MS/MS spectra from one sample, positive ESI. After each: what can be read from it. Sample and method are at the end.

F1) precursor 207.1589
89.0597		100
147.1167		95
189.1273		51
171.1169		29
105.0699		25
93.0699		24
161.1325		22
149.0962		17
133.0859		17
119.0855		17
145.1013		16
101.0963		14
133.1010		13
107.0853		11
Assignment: Likely Triethylene glycol monobutyl ether, CCCCOCCOCCOCCO or a close isomer (C10H22O4, [M+H]+). Observed at 2.6 min.

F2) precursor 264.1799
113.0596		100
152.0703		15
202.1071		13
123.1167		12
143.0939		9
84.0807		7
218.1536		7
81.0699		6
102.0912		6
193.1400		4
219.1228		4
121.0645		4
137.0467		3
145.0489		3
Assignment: Tentative composition C12H26NO5+. Confidence 0.57. Observed at 2.3 min.
Fragment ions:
202.1071: C9H16NO4+
123.1167: C9H15+
113.0596: C6H9O2+
81.0699: C6H9+
Chance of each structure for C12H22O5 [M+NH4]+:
2-[2-(2-ethoxyethoxy)ethoxy]ethyl 2-methylprop-2-enoate, C=C(C)C(=O)OCCOCCOCCOCC: 0.11
none of these: 0.89

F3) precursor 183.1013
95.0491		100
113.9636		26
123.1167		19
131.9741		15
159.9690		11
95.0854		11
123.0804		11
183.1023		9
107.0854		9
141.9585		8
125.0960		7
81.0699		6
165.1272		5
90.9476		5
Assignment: Tentative composition C10H15O3+. Possibly formed in the source. Confidence 0.79. Observed at 2.4 min.
Fragment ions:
183.1023: C10H15O3+ (precursor)
125.0960: C8H13O+
123.0804: C8H11O+
107.0854: C8H11+
95.0854: C7H11+
95.0491: C6H7O+
81.0699: C6H9+

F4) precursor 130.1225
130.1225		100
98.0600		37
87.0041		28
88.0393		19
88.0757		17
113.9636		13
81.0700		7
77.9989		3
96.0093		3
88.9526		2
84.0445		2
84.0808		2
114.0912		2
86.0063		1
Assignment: Likely formula C7H15NO ([M+H]+, ion C7H16NO+). Observed at 2.1 min.

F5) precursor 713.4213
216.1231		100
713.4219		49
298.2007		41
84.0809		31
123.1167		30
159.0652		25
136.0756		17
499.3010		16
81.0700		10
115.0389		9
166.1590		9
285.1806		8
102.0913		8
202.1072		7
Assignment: Tentative composition C36H61N2O12+. Confidence 0.67. Observed at 2.5 min.
Fragment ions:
713.4219: C36H61N2O12+ (precursor)
499.3010: C25H43N2O8+
298.2007: C16H28NO4+
285.1806: C14H25N2O4+
216.1231: C10H18NO4+
202.1072: C9H16NO4+
166.1590: C11H20N+
159.0652: C7H11O4+
136.0756: C8H10NO+
123.1167: C9H15+
115.0389: C5H7O3+
102.0913: C5H12NO+
84.0809: C5H10N+
81.0700: C6H9+

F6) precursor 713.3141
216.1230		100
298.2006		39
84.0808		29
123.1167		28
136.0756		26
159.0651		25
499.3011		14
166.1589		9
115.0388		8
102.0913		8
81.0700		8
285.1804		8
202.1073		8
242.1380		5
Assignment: Likely formula C34H44N6O11 ([M+H]+, ion C34H45N6O11+). Confidence 0.89. Observed at 2.4 min.
Fragment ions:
298.2006: C16H28NO4+
285.1804: C14H25N2O4+
242.1380: C12H20NO4+
216.1230: C10H18NO4+
202.1073: C9H16NO4+
166.1589: C11H20N+
159.0651: C7H11O4+
136.0756: C8H10NO+
123.1167: C9H15+
115.0388: C5H7O3+
102.0913: C5H12NO+
84.0808: C5H10N+
81.0700: C6H9+
Chance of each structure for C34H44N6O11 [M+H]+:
CC(C)CC(NC(=O)C1CCC(=O)N1)C(=O)NC(CO)C(=O)NC(Cc1ccc(O)cc1)C(=O)NCC(=O)NC(Cc1ccc(O)cc1)C(=O)O (in silico): 0.14
CCC(C)C(NC(=O)C1CCC(=O)N1)C(=O)NC(CO)C(=O)NC(Cc1ccc(O)cc1)C(=O)NCC(=O)NC(Cc1ccc(O)cc1)C(=O)O (in silico): 0.04
none of these: 0.82

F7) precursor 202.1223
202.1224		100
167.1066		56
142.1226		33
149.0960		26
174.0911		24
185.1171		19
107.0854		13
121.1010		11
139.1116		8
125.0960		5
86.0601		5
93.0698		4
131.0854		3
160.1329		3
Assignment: Ion formula C13H16NO+; adduct and structure open. Observed at 2.3 min.

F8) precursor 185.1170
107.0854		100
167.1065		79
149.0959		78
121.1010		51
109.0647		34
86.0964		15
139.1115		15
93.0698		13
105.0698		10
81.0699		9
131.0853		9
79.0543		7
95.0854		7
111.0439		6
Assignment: Losses from the precursor: H2O to 167.1065, 2 H2O to 149.0959, CH2O2 to 139.1115, CH2O2 + H2O to 121.1010. Low-mass fragments fit 139.1115 C9H15O+, 121.1010 C9H13+, 111.0439 C6H7O2+, 109.0647 C7H9O+, 107.0854 C8H11+, 95.0854 C7H11+, 93.0698 C7H9+, 81.0699 C6H9+, 79.0543 C6H7+. Observed at 2.2 min.

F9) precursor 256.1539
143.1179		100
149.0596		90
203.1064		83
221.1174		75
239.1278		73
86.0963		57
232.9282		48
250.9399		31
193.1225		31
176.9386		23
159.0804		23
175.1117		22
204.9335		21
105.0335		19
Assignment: Tentative composition C13H22NO4+. This scan alone may not settle the call. Confidence 0.69. Observed at 2.7 min.
Fragment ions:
239.1278: C13H19O4+
221.1174: C13H17O3+
203.1064: C13H15O2+
193.1225: C12H17O2+
175.1117: C12H15O+
159.0804: C11H11O+
105.0335: C7H5O+
86.0963: C5H12N+

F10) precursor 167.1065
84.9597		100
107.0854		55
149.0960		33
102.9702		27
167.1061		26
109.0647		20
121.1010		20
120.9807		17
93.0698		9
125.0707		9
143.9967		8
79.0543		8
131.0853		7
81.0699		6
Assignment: Ion formula C10H15O2+; adduct and structure open. Possibly formed in the source. Observed at 2.2 min.

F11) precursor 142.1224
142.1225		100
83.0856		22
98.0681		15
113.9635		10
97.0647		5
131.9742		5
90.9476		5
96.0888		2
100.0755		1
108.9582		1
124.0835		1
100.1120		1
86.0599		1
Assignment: Ion formula C8H16NO+; adduct and structure open. Observed at 2.2 min.

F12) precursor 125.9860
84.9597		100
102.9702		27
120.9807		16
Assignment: Probably not a sample metabolite as such: calcium adduct ion, CaC3H4NO2+. Confidence 0.65. Observed at 2.4 min.

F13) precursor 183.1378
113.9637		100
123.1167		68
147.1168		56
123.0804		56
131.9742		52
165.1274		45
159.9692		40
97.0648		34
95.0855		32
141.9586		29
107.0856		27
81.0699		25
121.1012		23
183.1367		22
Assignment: Likely formula C11H18O2 ([M+H]+, ion C11H19O2+). Confidence 0.74. Observed at 2.5 min.
Fragment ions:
183.1367: C11H19O2+ (precursor)
165.1274: C11H17O+
147.1168: C11H15+
123.1167: C9H15+
123.0804: C8H11O+
121.1012: C9H13+
107.0856: C8H11+
97.0648: C6H9O+
95.0855: C7H11+
81.0699: C6H9+

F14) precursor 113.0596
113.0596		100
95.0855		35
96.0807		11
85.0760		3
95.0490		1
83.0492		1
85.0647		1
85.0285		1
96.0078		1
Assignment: Tentative composition C6H9O2+. Observed at 2.6 min.

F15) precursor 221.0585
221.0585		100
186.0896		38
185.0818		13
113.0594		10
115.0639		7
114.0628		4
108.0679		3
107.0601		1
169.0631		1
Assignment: Tentative composition C10H10ClN4+. Confidence 0.64. Observed at 2.3 min.
Fragment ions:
221.0585: C10H10ClN4+ (precursor)
186.0896: C10H10N4+•
185.0818: C10H9N4+
Chance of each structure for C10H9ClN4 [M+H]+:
4-N-(6-chloropyridazin-3-yl)benzene-1,4-diamine, Nc1ccc(Nc2ccc(Cl)nn2)cc1: 0.12
Nc1ccc(Nc2nccc(Cl)n2)cc1 (in silico): 0.03
none of these: 0.85

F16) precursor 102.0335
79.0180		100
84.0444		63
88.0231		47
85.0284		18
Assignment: Unassigned. Observed at 2.3 min.

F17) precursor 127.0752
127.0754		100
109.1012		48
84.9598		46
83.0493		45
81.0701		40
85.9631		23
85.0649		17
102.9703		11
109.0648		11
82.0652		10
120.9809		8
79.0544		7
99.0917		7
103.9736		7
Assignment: Ion formula C7H11O2+; adduct and structure open. Observed at 2.5 min.

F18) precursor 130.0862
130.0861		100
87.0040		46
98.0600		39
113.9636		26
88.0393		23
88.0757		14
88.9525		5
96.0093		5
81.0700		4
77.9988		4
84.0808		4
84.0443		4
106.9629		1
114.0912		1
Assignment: Likely formula C6H11NO2 ([M+H]+, ion C6H12NO2+). Observed at 2.2 min.

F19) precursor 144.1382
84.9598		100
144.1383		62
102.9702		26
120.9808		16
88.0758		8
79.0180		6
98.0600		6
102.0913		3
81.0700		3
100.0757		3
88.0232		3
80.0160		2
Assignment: Ion formula C8H18NO+; adduct and structure open. This scan alone may not settle the call. Some main peaks are unassigned, so the spectrum may be mixed. Observed at 2.6 min.

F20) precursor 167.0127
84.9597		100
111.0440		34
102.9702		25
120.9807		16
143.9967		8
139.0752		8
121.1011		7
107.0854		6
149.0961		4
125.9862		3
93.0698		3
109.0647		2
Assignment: Probably not a sample metabolite as such: calcium adduct ion, CaC5H7N2O2+. Confidence 0.71. Observed at 2.5 min.

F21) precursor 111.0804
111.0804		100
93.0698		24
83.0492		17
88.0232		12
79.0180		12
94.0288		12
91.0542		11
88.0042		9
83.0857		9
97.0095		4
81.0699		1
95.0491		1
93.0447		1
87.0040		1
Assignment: Likely formula C7H10O ([M+H]+, ion C7H11O+). Observed at 2.8 min.

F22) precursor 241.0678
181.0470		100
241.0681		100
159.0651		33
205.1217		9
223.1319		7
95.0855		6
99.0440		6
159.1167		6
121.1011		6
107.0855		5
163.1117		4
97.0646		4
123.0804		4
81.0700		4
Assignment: [M+Na]+ of C9H14O6; best candidate, uncertain: triacetin, CC(=O)OCC(COC(C)=O)OC(C)=O. Likely class: Glycerolipids. Confidence 0.64. Observed at 2.4 min.
Fragment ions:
241.0681: C9H14NaO6+ (precursor)
181.0470: C7H10NaO4+
159.0651: C7H11O4+
123.0804: C8H11O+
99.0440: C5H7O2+
97.0646: C6H9O+
95.0855: C7H11+
Chance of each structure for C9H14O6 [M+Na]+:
triacetin, CC(=O)OCC(COC(C)=O)OC(C)=O: 0.64
none of these: 0.36

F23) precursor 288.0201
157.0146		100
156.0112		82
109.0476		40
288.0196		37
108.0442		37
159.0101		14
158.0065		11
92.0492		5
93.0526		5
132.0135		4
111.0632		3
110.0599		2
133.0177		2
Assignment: Ion formula C10H11ClN3O3S+; adduct and structure open. Confidence 0.92. Observed at 2.2 min.
Fragment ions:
288.0196: C10H11ClN3O3S+ (precursor)
159.0101: C6H7O3S+
156.0112: C6H6NO2S+
108.0442: C6H6NO+
92.0492: C6H6N+

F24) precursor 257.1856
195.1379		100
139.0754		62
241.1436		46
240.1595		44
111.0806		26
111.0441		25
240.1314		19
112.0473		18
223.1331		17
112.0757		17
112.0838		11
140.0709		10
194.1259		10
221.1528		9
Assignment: Likely formula C13H21NO3 ([M+NH4]+, ion C13H25N2O3+). Confidence 0.79. Observed at 2.8 min.
Fragment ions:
240.1595: C13H22NO3+
195.1379: C12H19O2+
140.0709: C7H10NO2+
139.0754: C8H11O2+
112.0757: C6H10NO+
111.0806: C7H11O+
111.0441: C6H7O2+

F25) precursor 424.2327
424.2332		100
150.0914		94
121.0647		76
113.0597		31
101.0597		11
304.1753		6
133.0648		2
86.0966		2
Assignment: Candidate ion formulas, none certain: C22H34NO7+ (89% of fragment height). Assuming C22H34NO7+: assigned ions: 304.1753 C14H26NO6+, 150.0914 C9H12NO+, 121.0647 C8H9O+, 113.0597 C6H9O2+, 101.0597 C5H9O2+. Observed at 2.8 min.

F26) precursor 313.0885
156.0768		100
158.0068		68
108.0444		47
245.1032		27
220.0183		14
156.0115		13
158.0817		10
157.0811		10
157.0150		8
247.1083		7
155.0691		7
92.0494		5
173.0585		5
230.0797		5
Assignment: Tentative composition C12H18NaO8+. This scan alone may not settle the call. Observed at 2.8 min.

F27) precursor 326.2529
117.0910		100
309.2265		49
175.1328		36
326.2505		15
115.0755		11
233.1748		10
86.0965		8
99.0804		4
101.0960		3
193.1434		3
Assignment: [M+NH4]+ of C15H32O6; a weak lead is PPG (5), CC(O)COC(C)COC(C)COC(C)COC(C)CO or something close to it. Likely class: Organooxygen compounds. Confidence 0.57. Observed at 2.7 min.
Fragment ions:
326.2505: C15H36NO6+ (precursor)
309.2265: C15H33O6+
233.1748: C12H25O4+
175.1328: C9H19O3+
117.0910: C6H13O2+
115.0755: C6H11O2+
99.0804: C6H11O+
Chance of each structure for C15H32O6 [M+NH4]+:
PPG (5), CC(O)COC(C)COC(C)COC(C)COC(C)CO: 0.33
OCCCOCCCOCCCOCCCOCCCO: 0.22
CC(O)COCC(C)OCC(C)OCC(C)OCC(C)O (in silico): 0.06
CC(O)COC(C)COCC(C)OCC(C)OCC(C)O: 0.04
CC(O)COCC(C)OC(C)COCC(C)OC(C)CO: 0.03
none of these: 0.32

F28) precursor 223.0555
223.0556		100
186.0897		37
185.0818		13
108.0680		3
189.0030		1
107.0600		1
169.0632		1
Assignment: Likely formula C10H9ClN4 ([M+H]+, ion C10H10ClN4+). The selected precursor is its M+2 isotope peak. Confidence 0.86. Observed at 2.3 min.

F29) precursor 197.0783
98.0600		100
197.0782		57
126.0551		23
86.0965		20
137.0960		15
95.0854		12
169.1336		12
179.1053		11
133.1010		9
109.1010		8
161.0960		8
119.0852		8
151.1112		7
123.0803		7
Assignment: Low-mass fragments fit 126.0551 C6H8NO2+, 95.0854 C7H11+. Observed at 2.0 min.

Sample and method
Organism: Homo sapiens
Acquired on: Q Exactive
Sample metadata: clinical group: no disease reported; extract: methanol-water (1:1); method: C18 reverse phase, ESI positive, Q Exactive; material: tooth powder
Project: phase2 1000 teeth
